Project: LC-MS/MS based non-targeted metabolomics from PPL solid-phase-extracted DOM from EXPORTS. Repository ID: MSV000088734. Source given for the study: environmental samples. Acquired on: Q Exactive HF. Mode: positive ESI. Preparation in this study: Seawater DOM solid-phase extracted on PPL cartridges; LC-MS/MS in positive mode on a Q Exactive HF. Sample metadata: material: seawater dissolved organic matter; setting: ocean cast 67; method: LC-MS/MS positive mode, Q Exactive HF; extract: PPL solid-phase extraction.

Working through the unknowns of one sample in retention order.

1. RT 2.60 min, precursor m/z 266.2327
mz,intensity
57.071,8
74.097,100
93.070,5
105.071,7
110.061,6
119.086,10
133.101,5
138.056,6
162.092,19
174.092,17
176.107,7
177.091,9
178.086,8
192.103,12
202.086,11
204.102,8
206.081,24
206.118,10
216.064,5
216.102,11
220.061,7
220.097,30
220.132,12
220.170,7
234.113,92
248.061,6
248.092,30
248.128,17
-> Best ion formula, uncertain: C13H32NO4+. The call may need more than this one scan. Some main peaks are unassigned, so the spectrum may be mixed.

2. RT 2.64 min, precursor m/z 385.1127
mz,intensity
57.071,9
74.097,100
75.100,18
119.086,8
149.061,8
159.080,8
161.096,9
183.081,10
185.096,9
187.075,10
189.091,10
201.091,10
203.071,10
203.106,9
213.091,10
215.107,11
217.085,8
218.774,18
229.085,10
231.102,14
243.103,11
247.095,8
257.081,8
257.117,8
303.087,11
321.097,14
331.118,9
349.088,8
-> Best ion formula, uncertain: C17H21O10+. This scan alone may not settle the call. Some main peaks are unassigned, so the spectrum may be mixed.

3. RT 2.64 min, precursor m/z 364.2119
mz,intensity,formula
57.071,2,C4H9+
74.097,26,C4H12N+
124.113,8,C8H14N+
136.076,3,C8H10NO+
145.102,2,C11H13+
157.101,2,C12H13+
173.096,3,C12H13O+
201.092,3,C13H13O2+
217.938,4,
217.963,5,
230.084,2,
244.098,3,
254.084,3,
256.099,2,
258.114,3,
272.131,3,
286.110,3,
300.089,3,
300.127,4,
306.160,3,
318.101,3,
318.139,3,
328.122,3,
332.186,28,C19H26NO4+
346.091,4,
346.132,7,
346.205,3,
364.214,100,C20H30NO5+ precursor
-> Best ion formula, uncertain: C20H30NO5+.
